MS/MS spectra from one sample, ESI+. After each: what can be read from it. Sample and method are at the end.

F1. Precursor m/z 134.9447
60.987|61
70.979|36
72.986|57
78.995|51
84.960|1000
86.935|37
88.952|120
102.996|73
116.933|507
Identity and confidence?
Reads as inorganic or metal-containing ion. Confidence 0.80. Retention 1442 s.

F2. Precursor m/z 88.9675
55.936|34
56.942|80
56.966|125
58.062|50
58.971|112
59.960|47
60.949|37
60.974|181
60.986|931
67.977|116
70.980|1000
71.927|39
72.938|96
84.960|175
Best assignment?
Reads as inorganic or metal-containing ion. Confidence 0.80. Retention 1433 s.

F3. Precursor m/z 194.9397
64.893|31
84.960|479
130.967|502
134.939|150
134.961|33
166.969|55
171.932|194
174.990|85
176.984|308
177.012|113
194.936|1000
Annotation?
Reads as inorganic or metal-containing ion. Confidence 0.80. Retention 1448 s.

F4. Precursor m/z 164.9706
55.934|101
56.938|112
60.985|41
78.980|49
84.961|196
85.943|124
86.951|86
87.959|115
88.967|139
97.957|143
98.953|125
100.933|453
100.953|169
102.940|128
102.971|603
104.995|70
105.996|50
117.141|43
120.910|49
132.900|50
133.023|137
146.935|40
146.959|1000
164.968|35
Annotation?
Reads as inorganic or metal-containing ion. Confidence 0.80. Retention 1422 s.

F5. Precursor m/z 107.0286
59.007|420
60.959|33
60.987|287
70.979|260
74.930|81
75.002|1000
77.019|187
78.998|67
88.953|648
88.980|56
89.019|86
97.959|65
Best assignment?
Precursor loses CH4O to 75.002, C2H6O to 60.987. Retention 1424 s.

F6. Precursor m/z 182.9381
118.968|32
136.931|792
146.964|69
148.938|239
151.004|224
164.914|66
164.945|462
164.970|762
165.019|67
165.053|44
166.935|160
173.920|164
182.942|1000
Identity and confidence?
Reads as inorganic or metal-containing ion. Confidence 0.80. Retention 1426 s.

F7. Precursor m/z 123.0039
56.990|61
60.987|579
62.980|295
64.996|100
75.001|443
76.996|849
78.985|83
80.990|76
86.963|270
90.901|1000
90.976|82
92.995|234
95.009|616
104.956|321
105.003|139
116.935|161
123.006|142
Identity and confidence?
Precursor loses CO to 95.009, CH4S to 75.001. Retention 1430 s.

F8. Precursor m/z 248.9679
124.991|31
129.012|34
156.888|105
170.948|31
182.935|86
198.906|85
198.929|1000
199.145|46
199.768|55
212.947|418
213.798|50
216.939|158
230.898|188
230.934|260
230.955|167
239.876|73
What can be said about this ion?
Reads as inorganic or metal-containing ion. Confidence 0.80. Retention 1428 s.

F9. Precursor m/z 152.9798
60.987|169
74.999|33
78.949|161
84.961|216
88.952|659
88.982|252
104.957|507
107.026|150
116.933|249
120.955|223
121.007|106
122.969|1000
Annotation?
Reads as inorganic or metal-containing ion. Confidence 0.80. Retention 1436 s.

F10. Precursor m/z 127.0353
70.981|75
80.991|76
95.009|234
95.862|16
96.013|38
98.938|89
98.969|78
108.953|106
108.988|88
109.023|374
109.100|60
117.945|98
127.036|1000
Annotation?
Precursor loses H2O to 109.023, CH4O to 95.009. Retention 1457 s.

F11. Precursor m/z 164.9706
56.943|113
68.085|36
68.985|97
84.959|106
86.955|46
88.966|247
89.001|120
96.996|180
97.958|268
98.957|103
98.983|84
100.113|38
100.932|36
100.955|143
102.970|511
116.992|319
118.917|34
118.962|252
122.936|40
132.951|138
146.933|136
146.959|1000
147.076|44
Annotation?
Reads as inorganic or metal-containing ion. Confidence 0.80. Retention 1453 s.

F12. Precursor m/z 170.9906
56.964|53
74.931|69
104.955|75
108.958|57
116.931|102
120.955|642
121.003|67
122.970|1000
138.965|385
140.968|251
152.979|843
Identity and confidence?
Reads as inorganic or metal-containing ion. Confidence 0.80. Retention 1438 s.

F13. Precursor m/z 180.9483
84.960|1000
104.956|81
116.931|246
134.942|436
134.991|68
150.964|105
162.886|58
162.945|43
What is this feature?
Reads as inorganic or metal-containing ion. Confidence 0.80. Retention 1449 s.

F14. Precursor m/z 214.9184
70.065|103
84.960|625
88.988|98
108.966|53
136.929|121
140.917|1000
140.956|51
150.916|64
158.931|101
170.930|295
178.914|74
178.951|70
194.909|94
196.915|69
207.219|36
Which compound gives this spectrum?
Reads as inorganic or metal-containing ion. Confidence 0.80. Retention 1441 s.

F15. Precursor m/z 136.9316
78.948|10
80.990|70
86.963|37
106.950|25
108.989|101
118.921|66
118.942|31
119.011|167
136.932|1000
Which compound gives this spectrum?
Reads as inorganic or metal-containing ion. Confidence 0.80. Retention 1424 s.

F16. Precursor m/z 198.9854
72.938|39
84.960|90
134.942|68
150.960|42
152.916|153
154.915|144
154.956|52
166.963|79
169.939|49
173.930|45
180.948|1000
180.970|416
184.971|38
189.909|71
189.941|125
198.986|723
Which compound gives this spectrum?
Reads as inorganic or metal-containing ion. Confidence 0.80. Retention 1438 s.

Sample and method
Organism: Mus musculus
Instrument: 6545 Q-TOF LC/MS
Treatment: LPS, no vesicle treatment
Material: bronchoalveolar lavage fluid
Extract: chloroform-methanol-water (1:3:1)
Latitude and longitude as deposited: 40.00 N, 83.02 W
Health: ARDS (acute respiratory distress syndrome)
Project: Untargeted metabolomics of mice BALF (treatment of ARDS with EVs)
Tags: BALF, Mouse, ARDS, Lung inflammation, Extracellular vesicles
